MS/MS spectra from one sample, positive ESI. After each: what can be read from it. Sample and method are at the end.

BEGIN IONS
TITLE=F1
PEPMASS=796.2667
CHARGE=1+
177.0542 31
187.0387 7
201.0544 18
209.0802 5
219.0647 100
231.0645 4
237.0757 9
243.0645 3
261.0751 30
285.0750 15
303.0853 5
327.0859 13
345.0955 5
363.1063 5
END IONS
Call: Ion formula probably C36H46NO19+. (p = 0.59). RT = 330 s.
Peaks: m/z 327.0859 C18H15O6+ | m/z 261.0751 C14H13O5+ | m/z 237.0757 C12H13O5+ | m/z 231.0645 C13H11O4+ | m/z 219.0647 C12H11O4+ | m/z 209.0802 C11H13O4+ | m/z 201.0544 C12H9O3+ | m/z 187.0387 C11H7O3+ | m/z 177.0542 C10H9O3+

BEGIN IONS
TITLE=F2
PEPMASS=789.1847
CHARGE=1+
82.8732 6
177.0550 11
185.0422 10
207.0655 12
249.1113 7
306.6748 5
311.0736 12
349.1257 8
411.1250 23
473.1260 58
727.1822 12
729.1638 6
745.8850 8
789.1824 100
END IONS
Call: Likely formula C34H38O20 ([M+Na]+, ion C34H38NaO20+). This ion alone may not settle the call. (p = 0.81). RT = 313 s.
Peaks: m/z 789.1824 C34H38NaO20+ (precursor) | m/z 729.1638 C32H34NaO18+ loss of C2H4O2 | m/z 473.1260 C18H26NaO13+ | m/z 349.1257 C16H22NaO7+ | m/z 311.0736 C12H16NaO8+ | m/z 207.0655 C11H11O4+ | m/z 185.0422 C6H10NaO5+ | m/z 177.0550 C10H9O3+

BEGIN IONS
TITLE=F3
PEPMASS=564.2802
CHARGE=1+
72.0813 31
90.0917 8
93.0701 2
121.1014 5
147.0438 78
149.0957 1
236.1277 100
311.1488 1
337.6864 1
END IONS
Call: Ranked ion formulas (unconfirmed): C29H42NO10+ (96% of fragment height). Under C29H42NO10+: assigned ions: 236.1277 C13H18NO3+, 147.0438 C9H7O2+, 121.1014 C9H13+. RT = 326 s

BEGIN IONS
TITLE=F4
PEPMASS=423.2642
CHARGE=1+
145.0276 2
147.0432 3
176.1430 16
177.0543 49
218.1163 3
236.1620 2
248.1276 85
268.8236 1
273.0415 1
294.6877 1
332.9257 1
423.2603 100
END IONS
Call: Ranked ion formulas (unconfirmed): C26H35N2O3+ (67% of fragment height). Top candidate: [M+H]+ of C26H34N2O3. Under C26H35N2O3+: fragments: 248.1276 C14H18NO3+, 177.0543 C10H9O3+, 176.1430 C12H18N+. RT = 326 s

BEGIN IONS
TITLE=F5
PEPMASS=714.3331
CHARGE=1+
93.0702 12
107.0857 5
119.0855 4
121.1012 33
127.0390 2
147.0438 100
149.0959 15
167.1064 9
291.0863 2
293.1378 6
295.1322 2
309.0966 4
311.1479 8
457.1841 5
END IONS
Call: Ion formula probably C34H52NO15+. (p = 0.51). RT = 333 s.
Peaks: m/z 309.0966 C15H17O7+ | m/z 293.1378 C16H21O5+ | m/z 167.1064 C10H15O2+ | m/z 149.0959 C10H13O+ | m/z 147.0438 C9H7O2+ | m/z 121.1012 C9H13+ | m/z 107.0857 C8H11+ | m/z 93.0702 C7H9+

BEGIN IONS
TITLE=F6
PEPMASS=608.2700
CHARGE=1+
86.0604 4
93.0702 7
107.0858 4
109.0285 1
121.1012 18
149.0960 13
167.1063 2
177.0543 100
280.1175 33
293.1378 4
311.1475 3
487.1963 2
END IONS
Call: Ion formula probably C30H42NO12+. This ion alone may not settle the call. (p = 0.85). RT = 309 s.
Peaks: m/z 293.1378 C16H21O5+ | m/z 280.1175 C14H18NO5+ | m/z 177.0543 C10H9O3+ | m/z 149.0960 C10H13O+ | m/z 121.1012 C9H13+ | m/z 93.0702 C7H9+ | m/z 86.0604 C4H8NO+

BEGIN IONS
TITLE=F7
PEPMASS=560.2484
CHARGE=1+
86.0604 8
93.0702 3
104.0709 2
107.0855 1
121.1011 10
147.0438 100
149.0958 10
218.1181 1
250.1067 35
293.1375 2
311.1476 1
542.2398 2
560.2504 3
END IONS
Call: Ion formula probably C29H38NO10+. (p = 0.79). RT = 315 s.
Peaks: m/z 560.2504 C29H38NO10+ (precursor) | m/z 250.1067 C13H16NO4+ | m/z 149.0958 C10H13O+ | m/z 147.0438 C9H7O2+ | m/z 121.1011 C9H13+

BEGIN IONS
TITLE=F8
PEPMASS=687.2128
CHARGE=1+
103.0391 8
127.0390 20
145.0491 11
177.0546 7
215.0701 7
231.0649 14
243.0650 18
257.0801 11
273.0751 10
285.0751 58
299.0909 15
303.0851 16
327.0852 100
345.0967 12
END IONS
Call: Ion formula probably C30H39O18+. (p = 0.70). RT = 318 s.
Peaks: m/z 345.0967 C18H17O7+ | m/z 299.0909 C17H15O5+ | m/z 285.0751 C16H13O5+ | m/z 273.0751 C15H13O5+ | m/z 243.0650 C14H11O4+ | m/z 231.0649 C13H11O4+ | m/z 215.0701 C13H11O3+ | m/z 177.0546 C10H9O3+ | m/z 145.0491 C6H9O4+ | m/z 127.0390 C6H7O3+ | m/z 103.0391 C4H7O3+

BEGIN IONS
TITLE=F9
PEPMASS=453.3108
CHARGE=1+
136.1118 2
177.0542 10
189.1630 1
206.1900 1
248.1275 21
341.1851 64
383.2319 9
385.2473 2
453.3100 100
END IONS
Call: Ion formula probably C28H41N2O3+. RT = 345 s

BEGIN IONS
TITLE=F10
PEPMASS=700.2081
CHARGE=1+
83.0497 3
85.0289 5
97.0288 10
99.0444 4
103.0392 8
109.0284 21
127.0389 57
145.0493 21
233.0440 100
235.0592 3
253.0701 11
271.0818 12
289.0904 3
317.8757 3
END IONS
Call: Ion formula probably C30H38NO18+. (p = 0.79). RT = 321 s.
Peaks: m/z 271.0818 C12H15O7+ | m/z 253.0701 C12H13O6+ | m/z 233.0440 C12H9O5+ | m/z 145.0493 C6H9O4+ | m/z 127.0389 C6H7O3+ | m/z 109.0284 C6H5O2+ | m/z 103.0392 C4H7O3+ | m/z 99.0444 C5H7O2+ | m/z 97.0288 C5H5O2+ | m/z 85.0289 C4H5O2+

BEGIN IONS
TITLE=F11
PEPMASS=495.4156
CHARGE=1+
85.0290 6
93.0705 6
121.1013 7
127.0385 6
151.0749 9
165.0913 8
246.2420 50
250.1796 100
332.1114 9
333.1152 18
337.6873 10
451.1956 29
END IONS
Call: Small ions: 165.0913 C10H13O2+, 121.1013 C9H13+, 85.0290 C4H5O2+. RT = 305 s

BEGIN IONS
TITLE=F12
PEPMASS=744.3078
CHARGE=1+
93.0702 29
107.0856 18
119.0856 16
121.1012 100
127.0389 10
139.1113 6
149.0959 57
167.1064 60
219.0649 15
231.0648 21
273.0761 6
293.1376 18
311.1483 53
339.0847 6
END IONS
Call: Likely formula C34H46O17 ([M+NH4]+, ion C34H50NO17+). Class: Saccharolipids. (p = 0.89). RT = 306 s.
Peaks: m/z 311.1483 C16H23O6+ | m/z 273.0761 C15H13O5+ | m/z 231.0648 C13H11O4+ | m/z 219.0649 C12H11O4+ | m/z 167.1064 C10H15O2+ | m/z 149.0959 C10H13O+ | m/z 139.1113 C9H15O+ | m/z 127.0389 C6H7O3+ | m/z 121.1012 C9H13+ | m/z 119.0856 C9H11+ | m/z 107.0856 C8H11+ | m/z 93.0702 C7H9+

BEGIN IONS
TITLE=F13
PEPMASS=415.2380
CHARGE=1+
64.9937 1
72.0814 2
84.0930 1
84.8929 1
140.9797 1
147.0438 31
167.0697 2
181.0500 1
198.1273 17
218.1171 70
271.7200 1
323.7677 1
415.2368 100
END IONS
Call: Ion formula probably C27H31N2O2+. (p = 0.68). RT = 332 s.
Peaks: m/z 415.2368 C27H31N2O2+ (precursor) | m/z 218.1171 C13H16NO2+ loss of C14H15N | m/z 198.1273 C14H16N+ | m/z 147.0438 C9H7O2+

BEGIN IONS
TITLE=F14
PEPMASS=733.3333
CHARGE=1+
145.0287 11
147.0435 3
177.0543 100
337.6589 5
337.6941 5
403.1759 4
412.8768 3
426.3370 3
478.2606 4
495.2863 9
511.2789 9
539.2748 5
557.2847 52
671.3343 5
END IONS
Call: Ranked ion formulas (unconfirmed): C40H49N2O11+ (74% of fragment height). RT = 328 s

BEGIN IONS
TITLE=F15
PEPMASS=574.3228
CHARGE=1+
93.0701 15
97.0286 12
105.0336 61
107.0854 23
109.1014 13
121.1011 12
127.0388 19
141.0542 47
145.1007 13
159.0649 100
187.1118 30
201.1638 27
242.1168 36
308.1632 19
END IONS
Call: Likely formula C28H44O11 ([M+NH4]+, ion C28H48NO11+). This ion alone may not settle the call. (p = 0.84). RT = 351 s.
Peaks: m/z 201.1638 C15H21+ | m/z 187.1118 C13H15O+ | m/z 159.0649 C7H11O4+ | m/z 145.1007 C11H13+ | m/z 141.0542 C7H9O3+ | m/z 127.0388 C6H7O3+ | m/z 121.1011 C9H13+ | m/z 109.1014 C8H13+ | m/z 107.0854 C8H11+ | m/z 105.0336 C7H5O+ | m/z 97.0286 C5H5O2+ | m/z 93.0701 C7H9+

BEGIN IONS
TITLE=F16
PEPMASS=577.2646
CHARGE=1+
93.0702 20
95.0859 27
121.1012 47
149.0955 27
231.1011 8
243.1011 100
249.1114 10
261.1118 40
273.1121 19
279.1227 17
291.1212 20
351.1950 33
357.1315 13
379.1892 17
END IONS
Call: Ion formula probably C30H41O11+. (p = 0.61). RT = 342 s.
Peaks: m/z 351.1950 C23H27O3+ | m/z 279.1227 C15H19O5+ | m/z 273.1121 C16H17O4+ | m/z 261.1118 C15H17O4+ | m/z 243.1011 C15H15O3+ | m/z 231.1011 C14H15O3+ | m/z 149.0955 C10H13O+ | m/z 121.1012 C9H13+ | m/z 95.0859 C7H11+ | m/z 93.0702 C7H9+

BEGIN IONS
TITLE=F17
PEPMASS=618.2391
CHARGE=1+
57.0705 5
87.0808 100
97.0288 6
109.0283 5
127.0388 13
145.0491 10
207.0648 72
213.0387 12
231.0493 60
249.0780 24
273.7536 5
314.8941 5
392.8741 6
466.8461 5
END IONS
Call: Ion formula probably C27H40NO15+. (p = 0.78). RT = 349 s.
Peaks: m/z 249.0780 C16H11NO2+• | m/z 231.0493 C9H11O7+ | m/z 213.0387 C9H9O6+ | m/z 207.0648 C11H11O4+ | m/z 145.0491 C6H9O4+ | m/z 127.0388 C6H7O3+ | m/z 109.0283 C6H5O2+ | m/z 97.0288 C5H5O2+ | m/z 87.0808 C5H11O+ | m/z 57.0705 C4H9+

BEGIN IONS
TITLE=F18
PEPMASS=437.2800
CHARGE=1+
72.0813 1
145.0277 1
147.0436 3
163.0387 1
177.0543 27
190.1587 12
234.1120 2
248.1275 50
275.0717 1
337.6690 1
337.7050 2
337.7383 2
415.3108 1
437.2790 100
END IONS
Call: Ion formula probably C27H37N2O3+. (p = 0.58). RT = 340 s.
Peaks: m/z 437.2790 C27H37N2O3+ (precursor) | m/z 248.1275 C14H18NO3+ loss of C13H19N | m/z 234.1120 C13H16NO3+ | m/z 190.1587 C13H20N+ | m/z 177.0543 C10H9O3+ | m/z 147.0436 C9H7O2+

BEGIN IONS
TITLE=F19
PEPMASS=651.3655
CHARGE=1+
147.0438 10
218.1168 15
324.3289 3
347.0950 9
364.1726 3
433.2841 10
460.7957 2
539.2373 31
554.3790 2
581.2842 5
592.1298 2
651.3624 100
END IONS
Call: Ion formula probably C35H53O11+. What was isolated is the M+2 isotope of that ion. RT = 353 s

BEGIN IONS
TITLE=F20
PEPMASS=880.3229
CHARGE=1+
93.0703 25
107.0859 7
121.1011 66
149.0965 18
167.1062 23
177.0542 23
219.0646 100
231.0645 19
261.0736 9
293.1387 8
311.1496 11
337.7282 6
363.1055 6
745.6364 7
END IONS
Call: Ion formula probably C41H54NO20+. (p = 0.82). RT = 347 s.
Peaks: m/z 311.1496 C16H23O6+ | m/z 293.1387 C16H21O5+ | m/z 231.0645 C13H11O4+ | m/z 219.0646 C12H11O4+ | m/z 177.0542 C10H9O3+ | m/z 167.1062 C10H15O2+ | m/z 149.0965 C10H13O+ | m/z 121.1011 C9H13+ | m/z 107.0859 C8H11+ | m/z 93.0703 C7H9+

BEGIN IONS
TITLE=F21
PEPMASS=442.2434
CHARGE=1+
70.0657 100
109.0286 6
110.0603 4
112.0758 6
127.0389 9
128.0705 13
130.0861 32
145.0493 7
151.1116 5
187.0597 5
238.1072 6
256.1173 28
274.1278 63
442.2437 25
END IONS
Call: Ion formula probably C22H36NO8+. (p = 0.51). RT = 312 s.
Peaks: m/z 442.2437 C22H36NO8+ (precursor) | m/z 274.1278 C12H20NO6+ loss of C10H16O2 | m/z 256.1173 C12H18NO5+ loss of C10H18O3 | m/z 238.1072 C12H16NO4+ | m/z 187.0597 C8H11O5+ | m/z 151.1116 C10H15O+ | m/z 145.0493 C6H9O4+ | m/z 130.0861 C6H12NO2+ | m/z 128.0705 C6H10NO2+ | m/z 127.0389 C6H7O3+ | m/z 112.0758 C6H10NO+ | m/z 109.0286 C6H5O2+ | m/z 70.0657 C4H8N+

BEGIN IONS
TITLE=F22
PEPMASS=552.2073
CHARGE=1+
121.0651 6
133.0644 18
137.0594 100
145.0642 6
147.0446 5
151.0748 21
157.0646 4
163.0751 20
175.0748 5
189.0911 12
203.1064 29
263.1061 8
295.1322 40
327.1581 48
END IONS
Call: Ion formula probably C26H34NO12+. (p = 0.76). RT = 346 s.
Peaks: m/z 295.1322 C19H19O3+ | m/z 263.1061 C18H15O2+ | m/z 203.1064 C13H15O2+ | m/z 189.0911 C12H13O2+ | m/z 175.0748 C11H11O2+ | m/z 163.0751 C10H11O2+ | m/z 157.0646 C11H9O+ | m/z 151.0748 C9H11O2+ | m/z 147.0446 C9H7O2+ | m/z 145.0642 C10H9O+ | m/z 137.0594 C8H9O2+ | m/z 133.0644 C9H9O+ | m/z 121.0651 C8H9O+

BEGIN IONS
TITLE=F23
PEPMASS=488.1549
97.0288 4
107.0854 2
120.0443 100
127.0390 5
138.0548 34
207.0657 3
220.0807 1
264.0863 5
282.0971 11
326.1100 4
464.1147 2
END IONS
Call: Ion formula C24H26NO10+; adduct and structure open. A better scan would help confirm this. (p = 0.90). RT = 321 s.
Peaks: m/z 282.0971 C13H16NO6+ | m/z 264.0863 C13H14NO5+ | m/z 138.0548 C7H8NO2+ | m/z 127.0390 C6H7O3+ | m/z 120.0443 C7H6NO+

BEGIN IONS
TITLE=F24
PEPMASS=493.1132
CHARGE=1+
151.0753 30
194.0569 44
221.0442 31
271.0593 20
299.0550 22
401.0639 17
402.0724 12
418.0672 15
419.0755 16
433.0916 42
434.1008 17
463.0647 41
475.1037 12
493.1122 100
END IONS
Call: Tentatively Moellendorffilin, COc1c2c(c3ccoc3c1OC)OC(=O)C1C3C(=O)Oc4c(c(OC)c(OC)c5occc45)C3C21 or a related isomer (C26H20O10, [M+H]+). (p = 0.51). RT = 323 s.
Peaks: m/z 493.1122 C26H21O10+ (precursor) | m/z 475.1037 C26H19O9+ loss of H2O | m/z 434.1008 C24H18O8+• | m/z 433.0916 C24H17O8+ loss of C2H4O2 | m/z 419.0755 C23H15O8+ loss of C3H6O2 | m/z 299.0550 C16H11O6+ loss of C10H10O4 | m/z 221.0442 C11H9O5+ | m/z 194.0569 C10H10O4+• | m/z 151.0753 C9H11O2+
Candidates for C26H20O10 [M+H]+, with the chance of each: Moellendorffilin, COc1c2c(c3ccoc3c1OC)OC(=O)C1C3C(=O)Oc4c(c(OC)c(OC)c5occc45)C3C21 (0.37) | not listed (0.63)

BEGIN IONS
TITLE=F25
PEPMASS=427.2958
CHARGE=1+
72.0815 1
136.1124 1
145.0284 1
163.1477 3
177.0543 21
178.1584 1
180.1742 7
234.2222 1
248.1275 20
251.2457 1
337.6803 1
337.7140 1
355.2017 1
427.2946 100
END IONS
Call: Tentatively COc1cc(C=CC(=O)NCCCCNC23CC4CC(C)(CC(C)(C4)C2)C3)ccc1O or a related isomer (C26H38N2O3, [M+H]+). Class: Cinnamic acids and derivatives. (p = 0.51). RT = 329 s.
Peaks: m/z 427.2946 C26H39N2O3+ (precursor) | m/z 355.2017 C21H27N2O3+ loss of C5H12 | m/z 248.1275 C14H18NO3+ loss of C12H21N | m/z 180.1742 C12H22N+ | m/z 177.0543 C10H9O3+ | m/z 163.1477 C12H19+ | m/z 72.0815 C4H10N+
Candidates for C26H38N2O3 [M+H]+, with the chance of each: COc1cc(C=CC(=O)NCCCCNC23CC4CC(C)(CC(C)(C4)C2)C3)ccc1O (0.39) | not listed (0.61)

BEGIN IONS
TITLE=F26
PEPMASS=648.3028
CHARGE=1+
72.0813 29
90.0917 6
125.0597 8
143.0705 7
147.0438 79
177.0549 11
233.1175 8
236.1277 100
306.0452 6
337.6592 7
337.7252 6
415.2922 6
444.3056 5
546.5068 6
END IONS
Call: Likely formula C34H41N5O8 ([M+H]+, ion C34H42N5O8+). A better scan would help confirm this. (p = 0.86). RT = 326 s.
Peaks: m/z 236.1277 C13H18NO3+ | m/z 233.1175 C14H17O3+ | m/z 177.0549 C10H9O3+ | m/z 147.0438 C9H7O2+ | m/z 143.0705 C7H11O3+ | m/z 125.0597 C7H9O2+ | m/z 90.0917 C4H12NO+ | m/z 72.0813 C4H10N+

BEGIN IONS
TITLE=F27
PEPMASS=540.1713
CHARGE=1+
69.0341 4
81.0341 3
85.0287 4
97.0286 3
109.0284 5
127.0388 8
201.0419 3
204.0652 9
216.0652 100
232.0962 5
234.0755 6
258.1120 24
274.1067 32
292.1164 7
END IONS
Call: Ion formula probably C24H30NO13+. (p = 0.84). RT = 321 s.
Peaks: m/z 274.1067 C15H16NO4+ | m/z 258.1120 C15H16NO3+ | m/z 234.0755 C12H12NO4+ | m/z 232.0962 C13H14NO3+ | m/z 216.0652 C12H10NO3+ | m/z 204.0652 C11H10NO3+ | m/z 127.0388 C6H7O3+ | m/z 109.0284 C6H5O2+

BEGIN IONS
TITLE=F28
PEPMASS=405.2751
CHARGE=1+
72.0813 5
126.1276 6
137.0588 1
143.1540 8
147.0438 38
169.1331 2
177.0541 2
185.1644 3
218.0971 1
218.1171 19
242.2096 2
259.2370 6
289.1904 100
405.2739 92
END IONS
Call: Small ions: 143.1540 C8H19N2+, 126.1276 C8H16N+. Ranked ion formulas (unconfirmed): C23H37N2O4+ (82% of fragment height). RT = 330 s

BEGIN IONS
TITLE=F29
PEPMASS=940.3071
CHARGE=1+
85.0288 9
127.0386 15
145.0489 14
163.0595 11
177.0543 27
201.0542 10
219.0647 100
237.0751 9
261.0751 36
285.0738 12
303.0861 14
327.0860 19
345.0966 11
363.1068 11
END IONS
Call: Small ions: 85.0288 C4H5O2+. RT = 331 s

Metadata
Organism: Citrus limonia
Instrument: Orbitrap Fusion
Material: stem
Setting: botanical garden, adult live plants
Dataset: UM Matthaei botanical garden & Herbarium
